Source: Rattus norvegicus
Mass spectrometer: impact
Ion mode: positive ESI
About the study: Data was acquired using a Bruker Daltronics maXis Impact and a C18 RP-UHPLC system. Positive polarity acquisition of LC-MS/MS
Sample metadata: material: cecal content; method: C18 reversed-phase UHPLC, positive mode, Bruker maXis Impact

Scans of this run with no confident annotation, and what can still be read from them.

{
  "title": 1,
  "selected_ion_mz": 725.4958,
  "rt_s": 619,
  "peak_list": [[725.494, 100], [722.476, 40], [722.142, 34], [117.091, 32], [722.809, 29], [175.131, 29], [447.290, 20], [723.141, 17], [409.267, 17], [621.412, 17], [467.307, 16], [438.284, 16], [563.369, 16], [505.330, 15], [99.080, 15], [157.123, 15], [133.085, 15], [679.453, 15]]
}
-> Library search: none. Formula: undetermined. Precursor loses C2H6O to 679.453.

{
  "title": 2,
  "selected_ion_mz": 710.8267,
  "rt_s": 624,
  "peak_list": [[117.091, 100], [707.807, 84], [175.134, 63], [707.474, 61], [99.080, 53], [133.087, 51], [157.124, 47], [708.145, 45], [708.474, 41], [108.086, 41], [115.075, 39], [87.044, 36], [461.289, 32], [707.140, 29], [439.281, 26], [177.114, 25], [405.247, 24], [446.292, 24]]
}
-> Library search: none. Formula: undetermined. Low-mass fragments fit 133.087 C6H13O3+, 87.044 C4H7O2+.

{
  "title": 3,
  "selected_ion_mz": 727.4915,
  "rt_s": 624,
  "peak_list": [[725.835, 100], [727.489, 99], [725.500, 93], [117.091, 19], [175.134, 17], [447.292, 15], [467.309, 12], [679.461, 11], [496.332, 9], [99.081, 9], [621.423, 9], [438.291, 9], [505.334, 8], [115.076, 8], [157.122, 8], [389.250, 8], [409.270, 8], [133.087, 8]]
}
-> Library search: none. Formula: undetermined. Low-mass fragments fit 133.087 C6H13O3+, 115.076 C6H11O2+.

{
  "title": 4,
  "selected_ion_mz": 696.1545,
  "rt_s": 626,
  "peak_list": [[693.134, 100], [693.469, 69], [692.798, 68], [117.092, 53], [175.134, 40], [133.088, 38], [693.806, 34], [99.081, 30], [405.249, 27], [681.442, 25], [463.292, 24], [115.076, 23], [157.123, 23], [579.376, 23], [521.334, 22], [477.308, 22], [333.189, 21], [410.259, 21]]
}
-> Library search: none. Formula: undetermined. Low-mass fragments fit 117.092 C6H13O2+, 115.076 C6H11O2+.

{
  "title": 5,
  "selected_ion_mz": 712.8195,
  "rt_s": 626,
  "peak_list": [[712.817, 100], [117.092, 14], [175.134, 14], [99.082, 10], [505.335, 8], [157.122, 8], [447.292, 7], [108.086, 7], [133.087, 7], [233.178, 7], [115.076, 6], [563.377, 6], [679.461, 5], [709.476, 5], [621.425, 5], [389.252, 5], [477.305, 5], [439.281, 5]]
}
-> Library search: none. Formula: undetermined. Low-mass fragments fit 133.087 C6H13O3+, 117.092 C6H13O2+, 99.082 C6H11O+.

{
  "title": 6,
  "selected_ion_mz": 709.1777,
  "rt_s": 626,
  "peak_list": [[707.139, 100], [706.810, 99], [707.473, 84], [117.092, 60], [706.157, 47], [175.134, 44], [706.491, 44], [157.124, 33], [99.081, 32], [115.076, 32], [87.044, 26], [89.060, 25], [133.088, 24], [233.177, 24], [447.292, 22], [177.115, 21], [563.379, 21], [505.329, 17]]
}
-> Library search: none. Formula: undetermined. Low-mass fragments fit 117.092 C6H13O2+, 115.076 C6H11O2+, 99.081 C6H11O+, 89.060 C4H9O2+, 87.044 C4H7O2+.

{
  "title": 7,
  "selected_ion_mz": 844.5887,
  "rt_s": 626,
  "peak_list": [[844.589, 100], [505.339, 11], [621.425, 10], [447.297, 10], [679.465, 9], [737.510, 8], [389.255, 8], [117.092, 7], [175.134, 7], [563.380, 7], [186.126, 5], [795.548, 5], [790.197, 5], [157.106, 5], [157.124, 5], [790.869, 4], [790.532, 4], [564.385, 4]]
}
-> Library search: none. Formula: undetermined. Low-mass fragments fit 117.092 C6H13O2+.

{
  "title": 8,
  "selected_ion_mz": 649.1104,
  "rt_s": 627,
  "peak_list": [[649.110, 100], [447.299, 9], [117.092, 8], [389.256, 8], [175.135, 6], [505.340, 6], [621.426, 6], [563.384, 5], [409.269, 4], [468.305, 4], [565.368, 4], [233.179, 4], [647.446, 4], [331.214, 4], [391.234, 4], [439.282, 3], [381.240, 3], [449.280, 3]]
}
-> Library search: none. Formula: undetermined. Low-mass fragments fit 117.092 C6H13O2+.

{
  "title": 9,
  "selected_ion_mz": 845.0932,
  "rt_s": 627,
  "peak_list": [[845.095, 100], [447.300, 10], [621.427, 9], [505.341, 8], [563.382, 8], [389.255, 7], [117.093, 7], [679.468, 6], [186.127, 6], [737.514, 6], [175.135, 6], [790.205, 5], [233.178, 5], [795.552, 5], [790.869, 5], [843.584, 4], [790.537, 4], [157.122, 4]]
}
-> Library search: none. Formula: undetermined.

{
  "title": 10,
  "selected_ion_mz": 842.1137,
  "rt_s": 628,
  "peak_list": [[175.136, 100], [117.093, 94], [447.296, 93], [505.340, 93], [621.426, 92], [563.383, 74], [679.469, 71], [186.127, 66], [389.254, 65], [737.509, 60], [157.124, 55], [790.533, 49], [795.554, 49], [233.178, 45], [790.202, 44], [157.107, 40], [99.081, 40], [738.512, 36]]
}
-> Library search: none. Formula: undetermined. Low-mass fragments fit 99.081 C6H11O+.

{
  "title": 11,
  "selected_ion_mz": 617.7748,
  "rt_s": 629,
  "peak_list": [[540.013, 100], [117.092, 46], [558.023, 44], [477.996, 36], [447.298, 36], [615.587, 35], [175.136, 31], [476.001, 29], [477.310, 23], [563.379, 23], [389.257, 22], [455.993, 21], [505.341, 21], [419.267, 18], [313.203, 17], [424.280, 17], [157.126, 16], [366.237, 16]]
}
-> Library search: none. Formula: undetermined.

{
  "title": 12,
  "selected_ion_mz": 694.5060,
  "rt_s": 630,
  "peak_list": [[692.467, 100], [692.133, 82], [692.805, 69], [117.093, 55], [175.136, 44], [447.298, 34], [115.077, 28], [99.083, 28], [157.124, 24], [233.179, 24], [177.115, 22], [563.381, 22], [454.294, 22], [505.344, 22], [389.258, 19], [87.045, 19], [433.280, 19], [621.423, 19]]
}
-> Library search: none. Formula: undetermined. Low-mass fragments fit 87.045 C4H7O2+.

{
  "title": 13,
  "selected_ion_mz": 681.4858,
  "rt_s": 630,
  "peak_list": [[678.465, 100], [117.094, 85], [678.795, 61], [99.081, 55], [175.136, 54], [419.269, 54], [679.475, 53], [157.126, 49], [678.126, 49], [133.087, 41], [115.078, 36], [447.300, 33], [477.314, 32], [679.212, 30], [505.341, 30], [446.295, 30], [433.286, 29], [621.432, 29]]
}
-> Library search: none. Formula: undetermined. Low-mass fragments fit 133.087 C6H13O3+, 99.081 C6H11O+.

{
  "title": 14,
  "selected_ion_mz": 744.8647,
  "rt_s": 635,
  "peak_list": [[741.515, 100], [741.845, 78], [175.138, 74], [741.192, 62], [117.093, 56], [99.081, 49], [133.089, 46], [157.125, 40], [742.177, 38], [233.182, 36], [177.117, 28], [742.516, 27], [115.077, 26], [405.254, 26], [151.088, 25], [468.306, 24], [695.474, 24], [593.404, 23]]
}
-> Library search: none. Formula: undetermined. Low-mass fragments fit 99.081 C6H11O+.

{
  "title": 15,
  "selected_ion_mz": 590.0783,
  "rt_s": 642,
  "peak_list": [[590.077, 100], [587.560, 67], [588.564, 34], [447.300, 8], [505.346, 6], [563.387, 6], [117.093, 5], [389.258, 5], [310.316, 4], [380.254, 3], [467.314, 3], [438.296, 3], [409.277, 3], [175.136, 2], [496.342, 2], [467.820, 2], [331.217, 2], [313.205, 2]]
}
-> Reads as inorganic or metal-containing ion. (p = 0.80)

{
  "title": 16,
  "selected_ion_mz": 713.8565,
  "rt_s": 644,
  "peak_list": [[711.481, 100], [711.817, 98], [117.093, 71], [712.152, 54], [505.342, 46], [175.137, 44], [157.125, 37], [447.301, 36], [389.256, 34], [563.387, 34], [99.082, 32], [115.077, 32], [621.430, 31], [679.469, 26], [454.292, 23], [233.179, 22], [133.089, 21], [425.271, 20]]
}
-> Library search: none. Formula: undetermined. Low-mass fragments fit 99.082 C6H11O+.

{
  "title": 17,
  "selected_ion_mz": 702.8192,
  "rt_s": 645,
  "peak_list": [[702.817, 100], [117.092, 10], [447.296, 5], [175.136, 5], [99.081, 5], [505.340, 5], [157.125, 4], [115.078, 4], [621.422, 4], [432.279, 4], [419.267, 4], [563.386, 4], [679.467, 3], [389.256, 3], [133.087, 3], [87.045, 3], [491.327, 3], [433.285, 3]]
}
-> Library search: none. Formula: undetermined. Low-mass fragments fit 133.087 C6H13O3+, 99.081 C6H11O+, 87.045 C4H7O2+.

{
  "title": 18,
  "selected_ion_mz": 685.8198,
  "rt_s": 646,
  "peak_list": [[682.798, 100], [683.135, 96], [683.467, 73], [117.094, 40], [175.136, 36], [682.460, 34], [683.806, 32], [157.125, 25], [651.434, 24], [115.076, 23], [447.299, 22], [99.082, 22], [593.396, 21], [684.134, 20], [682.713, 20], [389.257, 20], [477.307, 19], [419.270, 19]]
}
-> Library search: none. Formula: undetermined. Low-mass fragments fit 115.076 C6H11O2+.

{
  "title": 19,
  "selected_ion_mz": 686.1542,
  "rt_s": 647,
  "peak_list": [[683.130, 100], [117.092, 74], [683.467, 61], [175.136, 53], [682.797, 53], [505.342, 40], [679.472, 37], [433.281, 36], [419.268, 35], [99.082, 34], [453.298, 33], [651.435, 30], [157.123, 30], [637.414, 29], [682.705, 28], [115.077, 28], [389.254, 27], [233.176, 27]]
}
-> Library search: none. Formula: undetermined. Low-mass fragments fit 117.092 C6H13O2+, 99.082 C6H11O+.

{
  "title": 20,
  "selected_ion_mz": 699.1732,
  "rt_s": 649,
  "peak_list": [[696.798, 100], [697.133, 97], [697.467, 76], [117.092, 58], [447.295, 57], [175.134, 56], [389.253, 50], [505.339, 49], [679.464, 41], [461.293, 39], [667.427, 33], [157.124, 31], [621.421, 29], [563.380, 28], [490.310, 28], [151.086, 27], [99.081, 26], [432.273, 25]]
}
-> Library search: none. Formula: undetermined. Low-mass fragments fit 117.092 C6H13O2+, 99.081 C6H11O+.

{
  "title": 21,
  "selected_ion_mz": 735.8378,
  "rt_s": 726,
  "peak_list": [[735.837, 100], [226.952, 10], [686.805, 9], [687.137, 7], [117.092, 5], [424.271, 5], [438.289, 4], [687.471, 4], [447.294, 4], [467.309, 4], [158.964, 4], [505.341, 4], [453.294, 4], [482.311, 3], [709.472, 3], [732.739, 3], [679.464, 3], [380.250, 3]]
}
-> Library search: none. Formula: undetermined. Low-mass fragments fit 117.092 C6H13O2+.

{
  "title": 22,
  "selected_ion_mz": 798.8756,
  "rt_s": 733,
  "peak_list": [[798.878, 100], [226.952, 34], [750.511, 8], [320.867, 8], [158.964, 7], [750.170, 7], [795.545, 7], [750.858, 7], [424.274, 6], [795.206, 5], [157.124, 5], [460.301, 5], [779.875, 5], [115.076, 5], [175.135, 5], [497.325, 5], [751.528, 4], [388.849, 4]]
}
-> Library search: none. Formula: undetermined.

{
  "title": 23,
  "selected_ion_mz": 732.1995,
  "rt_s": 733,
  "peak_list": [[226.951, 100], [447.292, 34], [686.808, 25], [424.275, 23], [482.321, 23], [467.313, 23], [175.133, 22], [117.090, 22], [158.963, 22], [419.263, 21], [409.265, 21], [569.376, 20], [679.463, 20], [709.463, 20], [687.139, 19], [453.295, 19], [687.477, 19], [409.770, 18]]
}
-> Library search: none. Formula: undetermined. Precursor loses C2H7N to 687.139.

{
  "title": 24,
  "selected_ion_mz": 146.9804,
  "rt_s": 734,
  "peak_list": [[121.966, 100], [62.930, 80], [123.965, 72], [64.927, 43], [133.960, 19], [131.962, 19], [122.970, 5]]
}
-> Reads as inorganic or metal-containing ion. (p = 0.80)

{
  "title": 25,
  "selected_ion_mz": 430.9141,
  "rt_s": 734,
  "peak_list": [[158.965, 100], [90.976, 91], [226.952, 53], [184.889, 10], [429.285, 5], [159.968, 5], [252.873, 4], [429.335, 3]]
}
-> Reads as salt cluster ion (C6H6O12Na7+). (p = 0.84)

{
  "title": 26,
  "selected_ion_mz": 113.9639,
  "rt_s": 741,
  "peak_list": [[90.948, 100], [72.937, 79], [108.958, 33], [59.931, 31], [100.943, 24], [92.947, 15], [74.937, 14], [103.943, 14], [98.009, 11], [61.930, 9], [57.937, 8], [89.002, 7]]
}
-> Reads as inorganic or metal-containing ion. (p = 0.80)

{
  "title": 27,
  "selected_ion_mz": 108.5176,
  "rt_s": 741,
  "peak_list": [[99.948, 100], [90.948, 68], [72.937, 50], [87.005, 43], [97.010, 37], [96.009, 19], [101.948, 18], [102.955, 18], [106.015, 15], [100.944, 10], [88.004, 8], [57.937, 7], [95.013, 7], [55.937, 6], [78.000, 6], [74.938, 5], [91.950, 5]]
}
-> Reads as inorganic or metal-containing ion. This scan alone may not settle the call. (p = 0.77)
